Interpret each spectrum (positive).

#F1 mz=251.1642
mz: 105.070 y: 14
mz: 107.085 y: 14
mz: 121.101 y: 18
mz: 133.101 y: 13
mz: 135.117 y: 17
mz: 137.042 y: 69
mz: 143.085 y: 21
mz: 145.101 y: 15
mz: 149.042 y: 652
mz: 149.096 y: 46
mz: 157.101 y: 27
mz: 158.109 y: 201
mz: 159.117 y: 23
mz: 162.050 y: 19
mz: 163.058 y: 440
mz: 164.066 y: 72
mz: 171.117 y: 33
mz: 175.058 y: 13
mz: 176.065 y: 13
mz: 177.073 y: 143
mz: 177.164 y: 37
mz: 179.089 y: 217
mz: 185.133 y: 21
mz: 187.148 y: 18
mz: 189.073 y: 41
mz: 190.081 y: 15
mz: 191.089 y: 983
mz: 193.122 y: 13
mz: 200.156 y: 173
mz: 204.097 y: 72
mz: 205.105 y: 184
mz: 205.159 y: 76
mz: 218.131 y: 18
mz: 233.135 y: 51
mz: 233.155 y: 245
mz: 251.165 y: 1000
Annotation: Tentative composition C15H23O3+. A better scan would help confirm this. Some main peaks are unassigned, so the spectrum may be mixed. Observed at 9.6 min.

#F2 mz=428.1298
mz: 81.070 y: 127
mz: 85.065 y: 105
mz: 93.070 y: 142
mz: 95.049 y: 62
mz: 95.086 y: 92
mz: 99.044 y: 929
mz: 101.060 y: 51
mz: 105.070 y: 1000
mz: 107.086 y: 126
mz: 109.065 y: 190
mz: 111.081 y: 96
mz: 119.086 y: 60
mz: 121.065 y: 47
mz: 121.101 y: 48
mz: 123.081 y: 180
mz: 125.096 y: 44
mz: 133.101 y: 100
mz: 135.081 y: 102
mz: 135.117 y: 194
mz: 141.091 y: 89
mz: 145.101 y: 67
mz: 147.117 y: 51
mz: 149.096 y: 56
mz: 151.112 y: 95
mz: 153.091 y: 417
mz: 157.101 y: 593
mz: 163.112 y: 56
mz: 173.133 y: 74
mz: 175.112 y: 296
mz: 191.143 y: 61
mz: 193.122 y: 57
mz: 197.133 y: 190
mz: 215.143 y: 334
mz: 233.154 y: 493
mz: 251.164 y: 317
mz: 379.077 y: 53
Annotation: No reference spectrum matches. Formula candidates: C17H22N3O10+ (score 0.88, explains 94%). The first would be C17H21N3O10 as [M+H]+. If C17H22N3O10+: fragments: 379.077 C16H15N2O9+, 233.154 C15H21O2+, 215.143 C15H19O+, 197.133 C15H17+, 193.122 C12H17O2+, 191.143 C13H19O+, 175.112 C12H15O+, 173.133 C13H17+, 163.112 C11H15O+, 157.101 C12H13+, 153.091 C9H13O2+, 151.112 C10H15O+, 149.096 C10H13O+, 147.117 C11H15+, 145.101 C11H13+, 141.091 C8H13O2+, 135.117 C10H15+, 135.081 C9H11O+, 133.101 C10H13+, 125.096 C8H13O+, 121.101 C9H13+, 121.065 C8H9O+, 119.086 C9H11+, 111.081 C7H11O+, 109.065 C7H9O+, 107.086 C8H11+, 105.070 C8H9+, 101.060 C5H9O2+, 99.044 C5H7O2+, 95.086 C7H11+, 95.049 C6H7O+, 93.070 C7H9+, 85.065 C5H9O+, 81.070 C6H9+. Observed at 9.6 min.

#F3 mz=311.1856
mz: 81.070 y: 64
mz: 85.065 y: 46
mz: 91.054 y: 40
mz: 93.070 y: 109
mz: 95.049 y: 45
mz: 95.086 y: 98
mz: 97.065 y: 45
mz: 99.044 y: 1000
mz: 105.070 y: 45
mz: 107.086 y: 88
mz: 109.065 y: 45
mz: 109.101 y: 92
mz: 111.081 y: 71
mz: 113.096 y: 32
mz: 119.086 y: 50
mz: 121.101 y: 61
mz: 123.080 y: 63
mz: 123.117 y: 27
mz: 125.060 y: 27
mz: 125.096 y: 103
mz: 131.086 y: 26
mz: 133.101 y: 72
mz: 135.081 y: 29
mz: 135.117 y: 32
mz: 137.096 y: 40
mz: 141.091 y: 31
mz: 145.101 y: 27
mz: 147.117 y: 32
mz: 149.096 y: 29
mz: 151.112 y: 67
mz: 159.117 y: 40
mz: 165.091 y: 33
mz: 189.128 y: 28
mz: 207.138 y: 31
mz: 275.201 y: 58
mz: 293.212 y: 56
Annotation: The ion is C17H27O5+. A better scan would help confirm this. Observed at 9.6 min.
Assigned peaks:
  m/z 151.112 C10H15O+
  m/z 133.101 C10H13+
  m/z 125.096 C8H13O+
  m/z 121.101 C9H13+
  m/z 119.086 C9H11+
  m/z 111.081 C7H11O+
  m/z 109.101 C8H13+
  m/z 109.065 C7H9O+
  m/z 107.086 C8H11+
  m/z 105.070 C8H9+
  m/z 99.044 C5H7O2+
  m/z 97.065 C6H9O+
  m/z 95.086 C7H11+
  m/z 95.049 C6H7O+
  m/z 93.070 C7H9+
  m/z 85.065 C5H9O+
  m/z 81.070 C6H9+

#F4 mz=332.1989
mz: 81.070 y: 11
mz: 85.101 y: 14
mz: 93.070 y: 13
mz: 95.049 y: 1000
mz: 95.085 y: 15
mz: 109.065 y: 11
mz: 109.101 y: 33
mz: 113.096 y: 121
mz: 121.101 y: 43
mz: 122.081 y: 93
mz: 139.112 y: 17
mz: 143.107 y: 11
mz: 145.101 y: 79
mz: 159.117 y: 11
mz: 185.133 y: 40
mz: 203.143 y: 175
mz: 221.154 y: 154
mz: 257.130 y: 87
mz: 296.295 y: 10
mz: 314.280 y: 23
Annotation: Tentative composition C18H31KNO2+. This ion alone may not settle the call. Observed at 9.6 min.
Assigned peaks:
  m/z 257.130 C15H22KO+ (loss of C3H9NO)
  m/z 221.154 C14H21O2+
  m/z 203.143 C14H19O+
  m/z 145.101 C11H13+
  m/z 121.101 C9H13+
  m/z 113.096 C7H13O+
  m/z 95.049 C6H7O+

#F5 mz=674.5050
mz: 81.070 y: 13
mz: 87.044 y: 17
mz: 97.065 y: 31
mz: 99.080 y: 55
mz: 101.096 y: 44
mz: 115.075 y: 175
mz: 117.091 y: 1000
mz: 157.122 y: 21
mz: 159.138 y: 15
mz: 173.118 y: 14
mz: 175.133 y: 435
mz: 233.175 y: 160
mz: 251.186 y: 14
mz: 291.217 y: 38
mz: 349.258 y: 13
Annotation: [M+NH4]+ of C33H68O12, probably PPG (11), CC(O)COC(C)COC(C)COC(C)COC(C)COC(C)COC(C)COC(C)COC(C)COC(C)COC(C)CO. Observed at 9.7 min.
Assigned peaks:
  m/z 233.175 C12H25O4+
  m/z 175.133 C9H19O3+
  m/z 117.091 C6H13O2+
  m/z 115.075 C6H11O2+
  m/z 101.096 C6H13O+
  m/z 99.080 C6H11O+
Candidates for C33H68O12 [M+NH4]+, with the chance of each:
  PPG (11), CC(O)COC(C)COC(C)COC(C)COC(C)COC(C)COC(C)COC(C)COC(C)COC(C)COC(C)CO (0.71)
  not listed (0.29)

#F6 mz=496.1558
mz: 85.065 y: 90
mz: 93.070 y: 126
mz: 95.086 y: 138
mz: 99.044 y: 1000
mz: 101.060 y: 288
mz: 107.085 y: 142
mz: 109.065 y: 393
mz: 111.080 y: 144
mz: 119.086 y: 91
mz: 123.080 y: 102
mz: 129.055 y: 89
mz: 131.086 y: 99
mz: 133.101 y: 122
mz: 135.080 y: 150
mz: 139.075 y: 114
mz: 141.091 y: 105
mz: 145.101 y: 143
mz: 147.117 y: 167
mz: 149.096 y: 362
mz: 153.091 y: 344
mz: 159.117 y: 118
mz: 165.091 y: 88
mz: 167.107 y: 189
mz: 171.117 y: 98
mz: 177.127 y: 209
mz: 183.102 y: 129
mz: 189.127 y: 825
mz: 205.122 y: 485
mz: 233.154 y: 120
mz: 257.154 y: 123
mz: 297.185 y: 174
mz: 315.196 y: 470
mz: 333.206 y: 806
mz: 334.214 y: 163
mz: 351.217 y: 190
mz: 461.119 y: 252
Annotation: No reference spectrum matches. No formula scored well. Precursor loses H2O + NH3 to 461.119. By mass alone: 171.117 C13H15+, 159.117 C12H15+, 153.091 C9H13O2+, 149.096 C10H13O+, 147.117 C11H15+, 145.101 C11H13+, 141.091 C8H13O2+, 135.080 C9H11O+, 133.101 C10H13+, 131.086 C10H11+, 129.055 C6H9O3+, 119.086 C9H11+, 111.080 C7H11O+, 109.065 C7H9O+, 107.085 C8H11+, 101.060 C5H9O2+, 99.044 C5H7O2+, 95.086 C7H11+, 93.070 C7H9+, 85.065 C5H9O+. Observed at 9.7 min.

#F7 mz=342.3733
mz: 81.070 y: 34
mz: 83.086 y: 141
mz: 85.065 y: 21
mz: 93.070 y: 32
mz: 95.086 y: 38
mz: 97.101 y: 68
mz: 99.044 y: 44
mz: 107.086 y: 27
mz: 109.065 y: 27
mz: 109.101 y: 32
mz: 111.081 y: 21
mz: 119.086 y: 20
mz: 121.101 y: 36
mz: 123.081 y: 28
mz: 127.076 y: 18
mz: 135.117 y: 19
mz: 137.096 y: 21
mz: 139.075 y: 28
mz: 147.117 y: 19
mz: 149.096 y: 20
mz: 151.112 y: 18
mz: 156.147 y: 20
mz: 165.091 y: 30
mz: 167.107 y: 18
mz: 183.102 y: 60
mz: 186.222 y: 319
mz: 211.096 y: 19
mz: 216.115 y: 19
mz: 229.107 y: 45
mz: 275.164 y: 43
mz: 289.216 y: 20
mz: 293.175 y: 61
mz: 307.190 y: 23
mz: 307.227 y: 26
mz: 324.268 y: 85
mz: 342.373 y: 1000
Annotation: Tentative composition C22H48NO+. Observed at 9.8 min.
Assigned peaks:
  m/z 342.373 C22H48NO+ precursor
  m/z 186.222 C12H28N+
  m/z 109.101 C8H13+
  m/z 97.101 C7H13+
  m/z 95.086 C7H11+
  m/z 85.065 C5H9O+
  m/z 83.086 C6H11+
  m/z 81.070 C6H9+

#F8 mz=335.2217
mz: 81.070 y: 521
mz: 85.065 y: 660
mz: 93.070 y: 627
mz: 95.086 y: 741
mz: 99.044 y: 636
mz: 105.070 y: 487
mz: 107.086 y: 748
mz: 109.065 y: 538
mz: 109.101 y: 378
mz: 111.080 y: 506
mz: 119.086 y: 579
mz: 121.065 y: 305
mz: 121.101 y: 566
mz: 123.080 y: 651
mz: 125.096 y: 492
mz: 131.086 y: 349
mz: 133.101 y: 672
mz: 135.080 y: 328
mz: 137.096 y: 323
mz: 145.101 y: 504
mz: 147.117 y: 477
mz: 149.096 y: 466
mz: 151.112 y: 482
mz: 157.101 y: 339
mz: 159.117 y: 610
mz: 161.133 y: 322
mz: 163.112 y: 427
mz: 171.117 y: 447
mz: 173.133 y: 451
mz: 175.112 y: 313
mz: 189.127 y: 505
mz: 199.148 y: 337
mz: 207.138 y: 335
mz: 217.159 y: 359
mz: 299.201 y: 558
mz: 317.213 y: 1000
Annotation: The ion is C20H31O4+. Observed at 9.8 min.
Assigned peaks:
  m/z 299.201 C20H27O2+ (loss of 2 H2O)
  m/z 217.159 C15H21O+
  m/z 207.138 C13H19O2+
  m/z 199.148 C15H19+
  m/z 189.127 C13H17O+
  m/z 175.112 C12H15O+
  m/z 173.133 C13H17+
  m/z 171.117 C13H15+
  m/z 163.112 C11H15O+
  m/z 161.133 C12H17+
  m/z 159.117 C12H15+
  m/z 157.101 C12H13+
  m/z 151.112 C10H15O+
  m/z 149.096 C10H13O+
  m/z 147.117 C11H15+
  m/z 145.101 C11H13+
  m/z 137.096 C9H13O+
  m/z 135.080 C9H11O+
  m/z 133.101 C10H13+
  m/z 131.086 C10H11+
  m/z 125.096 C8H13O+
  m/z 121.101 C9H13+
  m/z 121.065 C8H9O+
  m/z 119.086 C9H11+
  m/z 111.080 C7H11O+
  m/z 109.101 C8H13+
  m/z 109.065 C7H9O+
  m/z 107.086 C8H11+
  m/z 105.070 C8H9+
  m/z 99.044 C5H7O2+
  m/z 95.086 C7H11+
  m/z 93.070 C7H9+
  m/z 85.065 C5H9O+
  m/z 81.070 C6H9+

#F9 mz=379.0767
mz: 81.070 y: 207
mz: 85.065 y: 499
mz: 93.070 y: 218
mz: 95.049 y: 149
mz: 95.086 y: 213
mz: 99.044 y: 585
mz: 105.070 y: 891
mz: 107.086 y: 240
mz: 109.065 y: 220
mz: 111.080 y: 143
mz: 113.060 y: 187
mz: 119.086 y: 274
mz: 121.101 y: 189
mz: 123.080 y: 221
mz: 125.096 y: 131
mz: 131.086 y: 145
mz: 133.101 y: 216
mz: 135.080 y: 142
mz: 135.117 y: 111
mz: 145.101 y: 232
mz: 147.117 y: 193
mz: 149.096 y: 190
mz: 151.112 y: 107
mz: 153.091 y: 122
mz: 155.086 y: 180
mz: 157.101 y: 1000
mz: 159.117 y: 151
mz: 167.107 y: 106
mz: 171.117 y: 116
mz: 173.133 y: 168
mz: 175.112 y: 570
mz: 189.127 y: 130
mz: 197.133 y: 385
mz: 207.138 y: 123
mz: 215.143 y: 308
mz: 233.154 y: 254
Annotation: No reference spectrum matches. Formula candidates: C16H15N2O9+ (score 0.13, explains 85%); C19H20ClO4S+ (score 0.11, explains 96%). By mass alone: 173.133 C13H17+, 171.117 C13H15+, 167.107 C10H15O2+, 159.117 C12H15+, 157.101 C12H13+, 155.086 C12H11+, 153.091 C9H13O2+, 151.112 C10H15O+, 149.096 C10H13O+, 147.117 C11H15+, 145.101 C11H13+, 135.117 C10H15+, 135.080 C9H11O+, 133.101 C10H13+, 131.086 C10H11+, 125.096 C8H13O+, 121.101 C9H13+, 119.086 C9H11+, 113.060 C6H9O2+, 111.080 C7H11O+, 109.065 C7H9O+, 107.086 C8H11+, 105.070 C8H9+, 99.044 C5H7O2+, 95.086 C7H11+, 95.049 C6H7O+, 93.070 C7H9+, 85.065 C5H9O+, 81.070 C6H9+. Observed at 9.9 min.

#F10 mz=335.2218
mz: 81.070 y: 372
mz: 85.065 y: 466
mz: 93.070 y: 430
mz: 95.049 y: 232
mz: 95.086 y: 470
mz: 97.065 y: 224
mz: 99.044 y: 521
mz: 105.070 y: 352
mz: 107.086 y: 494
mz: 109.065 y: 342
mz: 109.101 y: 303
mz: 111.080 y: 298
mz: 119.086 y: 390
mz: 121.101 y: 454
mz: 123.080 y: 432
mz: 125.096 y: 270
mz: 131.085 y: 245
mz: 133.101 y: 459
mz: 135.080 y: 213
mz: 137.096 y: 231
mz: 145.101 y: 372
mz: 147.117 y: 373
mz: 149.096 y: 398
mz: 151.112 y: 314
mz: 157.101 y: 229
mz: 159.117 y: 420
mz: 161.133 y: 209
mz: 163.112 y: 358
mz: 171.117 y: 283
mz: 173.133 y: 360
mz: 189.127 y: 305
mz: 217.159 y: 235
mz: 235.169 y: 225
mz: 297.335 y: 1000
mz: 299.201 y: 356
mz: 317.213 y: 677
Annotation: The ion is C20H31O4+. Observed at 9.9 min.
Assigned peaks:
  m/z 299.201 C20H27O2+ (loss of 2 H2O)
  m/z 235.169 C15H23O2+
  m/z 217.159 C15H21O+
  m/z 189.127 C13H17O+
  m/z 173.133 C13H17+
  m/z 171.117 C13H15+
  m/z 163.112 C11H15O+
  m/z 161.133 C12H17+
  m/z 159.117 C12H15+
  m/z 157.101 C12H13+
  m/z 151.112 C10H15O+
  m/z 149.096 C10H13O+
  m/z 147.117 C11H15+
  m/z 145.101 C11H13+
  m/z 137.096 C9H13O+
  m/z 135.080 C9H11O+
  m/z 133.101 C10H13+
  m/z 131.085 C10H11+
  m/z 125.096 C8H13O+
  m/z 121.101 C9H13+
  m/z 119.086 C9H11+
  m/z 111.080 C7H11O+
  m/z 109.101 C8H13+
  m/z 109.065 C7H9O+
  m/z 107.086 C8H11+
  m/z 105.070 C8H9+
  m/z 99.044 C5H7O2+
  m/z 97.065 C6H9O+
  m/z 95.086 C7H11+
  m/z 95.049 C6H7O+
  m/z 93.070 C7H9+
  m/z 85.065 C5H9O+
  m/z 81.070 C6H9+

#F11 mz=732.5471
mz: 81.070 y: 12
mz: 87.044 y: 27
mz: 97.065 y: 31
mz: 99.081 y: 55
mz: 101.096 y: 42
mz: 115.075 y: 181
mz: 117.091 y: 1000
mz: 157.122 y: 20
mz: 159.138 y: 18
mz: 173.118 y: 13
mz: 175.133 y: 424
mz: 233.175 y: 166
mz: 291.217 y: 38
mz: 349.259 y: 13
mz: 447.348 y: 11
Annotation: [M+NH4]+ of C36H74O13, probably PPG (12), CC(O)COC(C)COC(C)COC(C)COC(C)COC(C)COC(C)COC(C)COC(C)COC(C)COC(C)COC(C)CO. Likely class: Organooxygen compounds. Observed at 9.9 min.
Assigned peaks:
  m/z 233.175 C12H25O4+
  m/z 175.133 C9H19O3+
  m/z 117.091 C6H13O2+
  m/z 115.075 C6H11O2+
  m/z 101.096 C6H13O+
  m/z 99.081 C6H11O+
Candidates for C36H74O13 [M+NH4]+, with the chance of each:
  PPG (12), CC(O)COC(C)COC(C)COC(C)COC(C)COC(C)COC(C)COC(C)COC(C)COC(C)COC(C)COC(C)CO (0.89)
  not listed (0.11)

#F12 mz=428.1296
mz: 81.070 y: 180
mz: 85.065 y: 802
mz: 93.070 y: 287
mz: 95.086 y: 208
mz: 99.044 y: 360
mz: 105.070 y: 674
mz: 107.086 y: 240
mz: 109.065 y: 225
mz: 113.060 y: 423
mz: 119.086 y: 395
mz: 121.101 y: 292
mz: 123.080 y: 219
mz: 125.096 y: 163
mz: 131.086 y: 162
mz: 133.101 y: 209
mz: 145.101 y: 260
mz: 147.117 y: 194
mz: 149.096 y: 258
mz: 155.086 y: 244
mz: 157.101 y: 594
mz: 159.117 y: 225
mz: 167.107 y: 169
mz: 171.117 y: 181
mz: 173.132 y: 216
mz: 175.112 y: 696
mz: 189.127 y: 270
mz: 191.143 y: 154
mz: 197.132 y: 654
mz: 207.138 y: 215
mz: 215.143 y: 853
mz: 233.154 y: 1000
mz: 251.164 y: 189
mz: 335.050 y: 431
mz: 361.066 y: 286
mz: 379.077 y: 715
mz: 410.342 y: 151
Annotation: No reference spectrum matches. Formula candidates: C17H22N3O10+ (score 0.74, explains 100%). The first would be C17H21N3O10 as [M+H]+. If C17H22N3O10+: peaks explained: 379.077 C16H15N2O9+, 361.066 C16H13N2O8+, 335.050 C14H11N2O8+, 233.154 C15H21O2+, 215.143 C15H19O+, 207.138 C13H19O2+, 197.132 C15H17+, 191.143 C13H19O+, 189.127 C13H17O+, 175.112 C12H15O+, 173.132 C13H17+, 171.117 C13H15+, 167.107 C10H15O2+, 159.117 C12H15+, 157.101 C12H13+, 155.086 C12H11+, 149.096 C10H13O+, 147.117 C11H15+, 145.101 C11H13+, 133.101 C10H13+, 131.086 C10H11+, 125.096 C8H13O+, 121.101 C9H13+, 119.086 C9H11+, 113.060 C6H9O2+, 109.065 C7H9O+, 107.086 C8H11+, 105.070 C8H9+, 99.044 C5H7O2+, 95.086 C7H11+, 93.070 C7H9+, 85.065 C5H9O+, 81.070 C6H9+. Observed at 10.0 min.

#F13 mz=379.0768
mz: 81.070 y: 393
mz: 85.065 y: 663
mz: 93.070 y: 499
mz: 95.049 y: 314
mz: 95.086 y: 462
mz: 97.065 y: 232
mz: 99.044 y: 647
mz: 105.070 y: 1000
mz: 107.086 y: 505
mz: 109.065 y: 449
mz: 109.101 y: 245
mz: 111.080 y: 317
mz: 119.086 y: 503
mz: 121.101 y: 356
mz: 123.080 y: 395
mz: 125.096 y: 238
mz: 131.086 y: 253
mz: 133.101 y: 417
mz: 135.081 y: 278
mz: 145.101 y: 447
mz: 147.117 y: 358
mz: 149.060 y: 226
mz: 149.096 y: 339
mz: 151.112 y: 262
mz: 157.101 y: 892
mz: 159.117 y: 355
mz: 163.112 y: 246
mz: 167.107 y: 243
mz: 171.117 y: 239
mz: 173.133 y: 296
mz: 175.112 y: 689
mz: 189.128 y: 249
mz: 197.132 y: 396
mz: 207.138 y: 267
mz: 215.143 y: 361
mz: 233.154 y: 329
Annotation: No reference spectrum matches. Formula candidates: C16H15N2O9+ (score 0.29, explains 91%); C19H20ClO4S+ (score 0.10, explains 100%). By mass alone: 173.133 C13H17+, 171.117 C13H15+, 167.107 C10H15O2+, 163.112 C11H15O+, 159.117 C12H15+, 157.101 C12H13+, 151.112 C10H15O+, 149.096 C10H13O+, 147.117 C11H15+, 145.101 C11H13+, 135.081 C9H11O+, 133.101 C10H13+, 131.086 C10H11+, 125.096 C8H13O+, 121.101 C9H13+, 119.086 C9H11+, 111.080 C7H11O+, 109.101 C8H13+, 109.065 C7H9O+, 107.086 C8H11+, 105.070 C8H9+, 99.044 C5H7O2+, 97.065 C6H9O+, 95.086 C7H11+, 95.049 C6H7O+, 93.070 C7H9+, 85.065 C5H9O+, 81.070 C6H9+. Observed at 10.0 min.

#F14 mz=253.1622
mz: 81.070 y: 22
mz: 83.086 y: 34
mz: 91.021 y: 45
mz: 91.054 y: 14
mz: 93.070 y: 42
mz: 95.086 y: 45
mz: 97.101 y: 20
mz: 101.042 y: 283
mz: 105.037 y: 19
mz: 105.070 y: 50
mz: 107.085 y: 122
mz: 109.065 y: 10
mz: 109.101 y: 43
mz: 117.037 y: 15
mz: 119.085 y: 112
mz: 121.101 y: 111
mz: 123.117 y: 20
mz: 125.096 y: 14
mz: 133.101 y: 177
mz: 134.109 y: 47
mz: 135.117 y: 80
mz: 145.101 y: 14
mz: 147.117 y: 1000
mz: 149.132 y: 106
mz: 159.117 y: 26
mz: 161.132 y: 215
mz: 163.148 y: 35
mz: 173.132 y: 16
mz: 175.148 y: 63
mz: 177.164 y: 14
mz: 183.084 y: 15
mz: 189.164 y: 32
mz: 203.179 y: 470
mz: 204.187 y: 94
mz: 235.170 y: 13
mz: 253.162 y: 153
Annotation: Tentative composition C15H25OS+. Observed at 10.0 min.
Assigned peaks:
  m/z 253.162 C15H25OS+ precursor
  m/z 203.179 C15H23+ (loss of H2OS)
  m/z 175.148 C13H19+ (loss of C2H6OS)
  m/z 161.132 C12H17+ (loss of C3H8OS)
  m/z 149.132 C11H17+
  m/z 147.117 C11H15+
  m/z 135.117 C10H15+
  m/z 133.101 C10H13+
  m/z 121.101 C9H13+
  m/z 119.085 C9H11+
  m/z 109.101 C8H13+
  m/z 107.085 C8H11+
  m/z 105.070 C8H9+
  m/z 101.042 C5H9S+
  m/z 95.086 C7H11+
  m/z 93.070 C7H9+
  m/z 91.021 C3H7OS+

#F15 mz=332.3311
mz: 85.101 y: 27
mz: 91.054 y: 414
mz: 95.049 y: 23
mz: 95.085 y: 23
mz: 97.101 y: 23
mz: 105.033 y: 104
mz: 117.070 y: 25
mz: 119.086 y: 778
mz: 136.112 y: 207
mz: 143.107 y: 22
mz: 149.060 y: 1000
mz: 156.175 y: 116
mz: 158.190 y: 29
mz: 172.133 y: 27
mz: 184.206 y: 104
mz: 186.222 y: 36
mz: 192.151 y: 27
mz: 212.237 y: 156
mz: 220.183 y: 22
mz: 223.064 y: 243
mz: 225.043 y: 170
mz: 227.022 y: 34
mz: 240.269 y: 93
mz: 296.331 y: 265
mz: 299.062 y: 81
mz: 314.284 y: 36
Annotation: The ion is C23H42N+. Observed at 10.0 min.

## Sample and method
Source given for the study: environmental samples
MS platform: Q Exactive
Study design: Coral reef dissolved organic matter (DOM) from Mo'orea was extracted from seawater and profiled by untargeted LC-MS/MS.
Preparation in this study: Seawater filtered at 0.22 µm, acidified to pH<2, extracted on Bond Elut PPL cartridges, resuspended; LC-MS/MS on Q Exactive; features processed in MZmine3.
Setting: coral reef, Mo'orea
Method: Q Exactive LC-MS/MS, PPL extract
Material: seawater DOM (PPL extract)
Study: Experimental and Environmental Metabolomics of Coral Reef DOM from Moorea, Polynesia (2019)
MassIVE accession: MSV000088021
